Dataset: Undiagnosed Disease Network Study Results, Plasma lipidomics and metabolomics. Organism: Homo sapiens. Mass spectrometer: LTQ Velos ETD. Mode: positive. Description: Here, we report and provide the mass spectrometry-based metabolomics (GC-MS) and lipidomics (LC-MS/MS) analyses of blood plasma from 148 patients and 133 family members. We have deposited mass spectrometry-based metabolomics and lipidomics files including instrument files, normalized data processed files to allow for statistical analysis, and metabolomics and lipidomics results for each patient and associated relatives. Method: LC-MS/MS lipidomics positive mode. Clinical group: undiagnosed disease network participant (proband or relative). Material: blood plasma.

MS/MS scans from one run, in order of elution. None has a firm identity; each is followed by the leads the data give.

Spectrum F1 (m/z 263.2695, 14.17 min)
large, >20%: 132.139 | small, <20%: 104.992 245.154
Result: Ion formula probably C14H35N2O2+. (p = 0.74).
Peaks: 132.139 C7H18NO+

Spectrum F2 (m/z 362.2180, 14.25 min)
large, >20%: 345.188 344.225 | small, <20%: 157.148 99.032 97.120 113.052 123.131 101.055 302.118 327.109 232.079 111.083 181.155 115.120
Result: Composition C17H32NO7+; not identified further. This scan alone may not settle the call.

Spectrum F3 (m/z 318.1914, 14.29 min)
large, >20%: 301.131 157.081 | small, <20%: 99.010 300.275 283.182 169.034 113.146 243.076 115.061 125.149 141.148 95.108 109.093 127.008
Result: Composition C15H28NO6+; not identified further. This scan alone may not settle the call. Much of the strong signal is not assigned to this ion.

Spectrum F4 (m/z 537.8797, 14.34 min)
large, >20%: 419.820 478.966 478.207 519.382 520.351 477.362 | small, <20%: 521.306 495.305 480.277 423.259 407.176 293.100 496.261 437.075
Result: Reads as inorganic or metal-containing ion. This scan alone may not settle the call. (p = 0.78)

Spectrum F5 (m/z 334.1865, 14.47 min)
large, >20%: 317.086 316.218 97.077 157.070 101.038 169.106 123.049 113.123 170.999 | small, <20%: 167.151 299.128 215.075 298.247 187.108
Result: Fragments with one fitting formula: 101.038 C8H5+, 97.077 C5H9N2+. No confident formula. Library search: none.

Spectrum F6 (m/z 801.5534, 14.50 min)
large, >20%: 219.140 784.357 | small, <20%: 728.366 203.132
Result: Ion formula probably C48H73N4O6+. This scan alone may not settle the call.

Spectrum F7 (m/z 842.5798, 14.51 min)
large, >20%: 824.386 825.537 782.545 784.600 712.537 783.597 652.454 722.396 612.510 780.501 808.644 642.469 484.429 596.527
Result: Ion formula probably C50H76N5O6+. This ion alone may not settle the call.

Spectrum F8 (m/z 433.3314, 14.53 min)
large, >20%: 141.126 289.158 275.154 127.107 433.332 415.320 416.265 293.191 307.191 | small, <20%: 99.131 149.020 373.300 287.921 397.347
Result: Ion formula probably C27H45O4+. Much of the strong signal is not assigned to this ion.

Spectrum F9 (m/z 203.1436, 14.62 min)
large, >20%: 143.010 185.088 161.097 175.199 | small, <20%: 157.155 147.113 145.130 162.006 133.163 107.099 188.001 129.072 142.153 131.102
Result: Precursor loses C3H6 to 161.097. No confident formula. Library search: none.

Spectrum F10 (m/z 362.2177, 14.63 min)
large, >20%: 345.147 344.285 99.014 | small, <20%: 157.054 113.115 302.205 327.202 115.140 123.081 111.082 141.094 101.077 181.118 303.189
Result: Composition C17H32NO7+; not identified further. This scan alone may not settle the call.

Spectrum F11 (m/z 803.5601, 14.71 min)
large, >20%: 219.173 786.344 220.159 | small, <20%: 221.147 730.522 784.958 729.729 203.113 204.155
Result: Ion formula probably C48H73N4O6+. What was isolated is the M+2 isotope of that ion.

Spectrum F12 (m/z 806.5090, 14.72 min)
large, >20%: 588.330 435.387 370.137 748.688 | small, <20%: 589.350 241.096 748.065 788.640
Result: Ion C48H69N3NaO6+, likely [M+Na]+ of C48H69N3O6; structure open. This scan alone may not settle the call. (p = 0.72).
Peaks: 589.350 C35H50NaO6+; 435.387 C31H49N+•; 370.137 C17H21N3NaO5+; 241.096 C12H14N2NaO2+
Chance of each structure for C48H69N3O6 [M+Na]+: Irganox 3114, CC(C)(C)c1cc(Cn2c(=O)n(Cc3cc(C(C)(C)C)c(O)c(C(C)(C)C)c3)c(=O)n(Cc3cc(C(C)(C)C)c(O)c(C(C)(C)C)c3)c2=O)cc(C(C)(C)C)c1O (0.30); none of these (0.70)

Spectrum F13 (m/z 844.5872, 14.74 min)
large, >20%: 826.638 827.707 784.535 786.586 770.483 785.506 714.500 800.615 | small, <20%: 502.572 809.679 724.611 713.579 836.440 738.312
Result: Ion formula probably C49H83NO8P+. This scan alone may not settle the call.

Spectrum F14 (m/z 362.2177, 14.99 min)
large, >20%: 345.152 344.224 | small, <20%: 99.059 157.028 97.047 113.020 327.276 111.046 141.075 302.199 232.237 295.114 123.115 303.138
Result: Composition C17H32NO7+; not identified further. This scan alone may not settle the call.

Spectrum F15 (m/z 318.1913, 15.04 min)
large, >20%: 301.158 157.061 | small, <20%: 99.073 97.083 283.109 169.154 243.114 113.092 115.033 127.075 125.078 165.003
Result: Composition C15H28NO6+; not identified further. This scan alone may not settle the call. Much of the strong signal is not assigned to this ion.

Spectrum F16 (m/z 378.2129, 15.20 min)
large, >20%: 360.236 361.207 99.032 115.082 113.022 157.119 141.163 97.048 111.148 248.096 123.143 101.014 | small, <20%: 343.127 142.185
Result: Fragments with one fitting formula: 141.163 C10H21+. No confident formula. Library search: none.

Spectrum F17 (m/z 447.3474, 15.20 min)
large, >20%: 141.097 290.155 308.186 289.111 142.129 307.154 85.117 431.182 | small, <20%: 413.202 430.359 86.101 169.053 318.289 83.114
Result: Ion formula probably C28H47O4+. This scan alone may not settle the call. Much of the strong signal is not assigned to this ion.

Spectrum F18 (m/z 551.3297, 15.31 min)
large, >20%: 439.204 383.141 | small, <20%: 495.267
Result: Tentatively bis(2,4-ditert-butylphenyl) phenyl phosphate, CC(C)(C)c1ccc(OP(=O)(Oc2ccccc2)Oc2ccc(C(C)(C)C)cc2C(C)(C)C)c(C(C)(C)C)c1 (C34H47O4P, [M+H]+). Class: Organic phosphoric acids and derivatives. (p = 0.55).
Peaks: 495.267 C30H40O4P+ (loss of C4H8); 439.204 C26H32O4P+; 383.141 C22H24O4P+
Chance of each structure for C34H47O4P [M+H]+: bis(2,4-ditert-butylphenyl) phenyl phosphate, CC(C)(C)c1ccc(OP(=O)(Oc2ccccc2)Oc2ccc(C(C)(C)C)cc2C(C)(C)C)c(C(C)(C)C)c1 (0.55); none of these (0.45)

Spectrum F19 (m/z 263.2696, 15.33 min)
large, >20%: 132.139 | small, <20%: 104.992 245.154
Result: Ion formula probably C14H35N2O2+. (p = 0.74).
Peaks: 132.139 C7H18NO+

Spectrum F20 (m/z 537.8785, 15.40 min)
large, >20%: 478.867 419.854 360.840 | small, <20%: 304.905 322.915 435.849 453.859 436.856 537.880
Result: Reads as inorganic or metal-containing ion. (p = 0.80)

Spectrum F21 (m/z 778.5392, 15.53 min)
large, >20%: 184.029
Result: Ion formula probably C44H77NO8P+. (p = 0.59).
Peaks: 184.029 C8H9O3P+•

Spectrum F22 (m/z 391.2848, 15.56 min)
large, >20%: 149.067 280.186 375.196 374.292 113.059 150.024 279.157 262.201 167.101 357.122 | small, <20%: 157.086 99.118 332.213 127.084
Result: Ion formula probably C24H39O4+. Much of the strong signal is not assigned to this ion.

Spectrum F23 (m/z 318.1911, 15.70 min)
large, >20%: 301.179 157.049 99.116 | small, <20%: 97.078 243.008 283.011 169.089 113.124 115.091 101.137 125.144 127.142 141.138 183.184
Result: Composition C15H28NO6+; not identified further. This scan alone may not settle the call. Much of the strong signal is not assigned to this ion.

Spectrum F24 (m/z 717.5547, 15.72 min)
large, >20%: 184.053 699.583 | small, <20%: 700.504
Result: Ion formula probably C39H78N2O7P+. This scan alone may not settle the call. (p = 0.72)

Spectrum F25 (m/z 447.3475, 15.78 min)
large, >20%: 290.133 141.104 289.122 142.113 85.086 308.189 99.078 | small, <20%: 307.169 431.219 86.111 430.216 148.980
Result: Ion formula probably C28H47O4+. This scan alone may not settle the call. Much of the strong signal is not assigned to this ion.

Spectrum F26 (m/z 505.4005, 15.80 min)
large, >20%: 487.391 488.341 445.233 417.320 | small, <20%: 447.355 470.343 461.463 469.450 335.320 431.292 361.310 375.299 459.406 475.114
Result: Ion formula probably C30H53N2O4+.

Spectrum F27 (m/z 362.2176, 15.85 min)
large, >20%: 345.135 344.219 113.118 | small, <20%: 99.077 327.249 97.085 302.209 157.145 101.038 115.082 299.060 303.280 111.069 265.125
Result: Composition C17H32NO7+; not identified further. This scan alone may not settle the call.

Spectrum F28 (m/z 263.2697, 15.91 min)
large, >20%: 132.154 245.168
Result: Ion formula probably C14H35N2O2+. This scan alone may not settle the call. Much of the strong signal is not assigned to this ion.

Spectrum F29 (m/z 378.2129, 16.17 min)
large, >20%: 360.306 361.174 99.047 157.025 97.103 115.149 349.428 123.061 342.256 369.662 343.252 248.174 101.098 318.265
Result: Ion formula probably C17H32NO8+. This scan alone may not settle the call.
